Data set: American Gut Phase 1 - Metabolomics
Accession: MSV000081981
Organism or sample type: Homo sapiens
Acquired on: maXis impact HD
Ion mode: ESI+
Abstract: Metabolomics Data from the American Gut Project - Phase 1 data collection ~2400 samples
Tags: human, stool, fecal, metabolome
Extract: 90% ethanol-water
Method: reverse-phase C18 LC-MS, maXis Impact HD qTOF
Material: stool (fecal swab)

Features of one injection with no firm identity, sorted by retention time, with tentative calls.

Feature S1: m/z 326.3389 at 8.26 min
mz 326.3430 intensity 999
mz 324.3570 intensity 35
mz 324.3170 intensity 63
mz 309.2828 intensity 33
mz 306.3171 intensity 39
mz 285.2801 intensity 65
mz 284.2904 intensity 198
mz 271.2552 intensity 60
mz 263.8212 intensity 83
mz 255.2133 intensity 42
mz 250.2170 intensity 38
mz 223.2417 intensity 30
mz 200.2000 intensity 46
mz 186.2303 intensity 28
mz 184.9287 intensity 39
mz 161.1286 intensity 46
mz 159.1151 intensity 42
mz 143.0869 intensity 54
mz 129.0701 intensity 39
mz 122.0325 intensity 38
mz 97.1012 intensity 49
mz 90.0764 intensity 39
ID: Ion formula probably C21H44NO+. This scan alone may not settle the call.

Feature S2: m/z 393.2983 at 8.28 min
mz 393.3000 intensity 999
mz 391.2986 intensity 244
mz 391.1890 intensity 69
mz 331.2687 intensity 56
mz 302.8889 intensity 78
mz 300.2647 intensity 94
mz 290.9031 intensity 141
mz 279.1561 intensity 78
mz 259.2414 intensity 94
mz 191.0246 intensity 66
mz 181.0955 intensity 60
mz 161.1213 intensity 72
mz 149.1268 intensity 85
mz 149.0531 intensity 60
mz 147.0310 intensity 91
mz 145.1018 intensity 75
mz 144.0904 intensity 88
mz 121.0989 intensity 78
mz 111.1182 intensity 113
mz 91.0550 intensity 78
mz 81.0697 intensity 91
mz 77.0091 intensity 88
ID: Ion formula probably C24H41O4+. This scan alone may not settle the call.

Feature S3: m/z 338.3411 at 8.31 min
mz 338.3401 intensity 999 = C22H44NO+ precursor
mz 336.2682 intensity 28
mz 322.3178 intensity 92
mz 321.3159 intensity 272 = C22H41O+ loss of NH3
mz 303.2979 intensity 37
mz 296.2934 intensity 32 = C19H38NO+ loss of C3H6
mz 268.2926 intensity 86
mz 240.2279 intensity 46
mz 170.1530 intensity 41 = C10H20NO+
mz 157.1404 intensity 29
mz 156.1372 intensity 34 = C9H18NO+
mz 137.1362 intensity 29
mz 128.1066 intensity 37 = C7H14NO+
mz 111.1145 intensity 70
mz 111.0807 intensity 28 = C7H11O+
mz 109.0997 intensity 53 = C8H13+
mz 100.0747 intensity 66 = C5H10NO+
mz 97.1032 intensity 93
mz 97.0651 intensity 29 = C6H9O+
mz 86.0584 intensity 74 = C4H8NO+
mz 85.1017 intensity 33 = C6H13+
mz 83.0888 intensity 58
ID: Likely the lipid FA 22:1 amide (C22H43NO, [M+H]+).

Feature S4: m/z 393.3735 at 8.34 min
mz 391.3581 intensity 49
mz 391.3050 intensity 128
mz 382.2334 intensity 62
mz 377.2874 intensity 46
mz 360.2549 intensity 44
mz 359.3826 intensity 46
mz 342.3235 intensity 51
mz 280.1710 intensity 44
mz 267.0018 intensity 62
mz 220.1220 intensity 49
mz 183.0970 intensity 44
mz 176.0546 intensity 46
mz 167.0282 intensity 84
mz 151.1117 intensity 48 = C10H15O+
mz 149.0235 intensity 174
mz 148.9992 intensity 48
mz 138.1175 intensity 51
mz 113.1243 intensity 54
mz 110.1039 intensity 82
mz 109.1001 intensity 999 = C8H13+
mz 108.9535 intensity 69
mz 103.0744 intensity 54 = C5H11O2+
ID: Ion formula probably C26H49O2+. This scan alone may not settle the call.

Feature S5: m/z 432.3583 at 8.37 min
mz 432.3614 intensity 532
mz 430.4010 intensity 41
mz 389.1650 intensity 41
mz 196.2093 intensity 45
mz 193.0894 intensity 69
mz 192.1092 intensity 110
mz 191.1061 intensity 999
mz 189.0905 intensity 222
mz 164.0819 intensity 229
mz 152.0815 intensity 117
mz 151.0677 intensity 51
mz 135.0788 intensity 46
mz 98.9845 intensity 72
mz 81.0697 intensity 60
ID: Small ions: 81.0697 C6H9+. Formula candidates: C26H46N3O2+ 0.30. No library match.

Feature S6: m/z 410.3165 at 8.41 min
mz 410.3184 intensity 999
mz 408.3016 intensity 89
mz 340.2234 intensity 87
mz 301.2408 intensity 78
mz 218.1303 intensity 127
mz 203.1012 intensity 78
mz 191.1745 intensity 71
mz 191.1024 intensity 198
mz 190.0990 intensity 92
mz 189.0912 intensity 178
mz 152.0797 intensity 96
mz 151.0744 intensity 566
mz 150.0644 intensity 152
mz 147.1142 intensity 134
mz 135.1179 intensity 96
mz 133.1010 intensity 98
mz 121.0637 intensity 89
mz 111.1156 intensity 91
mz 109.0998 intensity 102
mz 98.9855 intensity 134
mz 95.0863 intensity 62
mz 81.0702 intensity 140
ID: Small ions: 133.1010 C10H13+, 111.1156 C8H15+, 95.0863 C7H11+, 81.0702 C6H9+. No formula scored well. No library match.

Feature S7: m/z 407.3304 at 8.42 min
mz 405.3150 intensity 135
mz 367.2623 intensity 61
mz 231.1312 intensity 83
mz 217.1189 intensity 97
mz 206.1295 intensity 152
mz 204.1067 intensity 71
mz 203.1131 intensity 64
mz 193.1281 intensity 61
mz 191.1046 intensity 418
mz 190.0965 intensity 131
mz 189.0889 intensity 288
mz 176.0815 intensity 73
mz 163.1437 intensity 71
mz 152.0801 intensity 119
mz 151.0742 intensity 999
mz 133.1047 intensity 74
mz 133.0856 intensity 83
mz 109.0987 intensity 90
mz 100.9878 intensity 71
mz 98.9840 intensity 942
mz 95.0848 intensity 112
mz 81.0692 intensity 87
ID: Ion formula probably C22H48O4P+. This scan alone may not settle the call.

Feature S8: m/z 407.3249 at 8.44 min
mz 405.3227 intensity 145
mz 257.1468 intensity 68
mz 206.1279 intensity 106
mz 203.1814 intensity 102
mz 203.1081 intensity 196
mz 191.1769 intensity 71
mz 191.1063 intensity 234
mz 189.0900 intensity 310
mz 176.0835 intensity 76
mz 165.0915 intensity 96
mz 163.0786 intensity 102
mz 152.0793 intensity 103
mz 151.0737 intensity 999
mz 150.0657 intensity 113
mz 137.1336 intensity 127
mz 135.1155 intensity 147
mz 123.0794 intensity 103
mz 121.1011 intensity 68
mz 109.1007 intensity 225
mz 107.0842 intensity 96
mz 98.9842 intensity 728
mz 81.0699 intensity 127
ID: Ion formula probably C22H48O4P+. This scan alone may not settle the call.
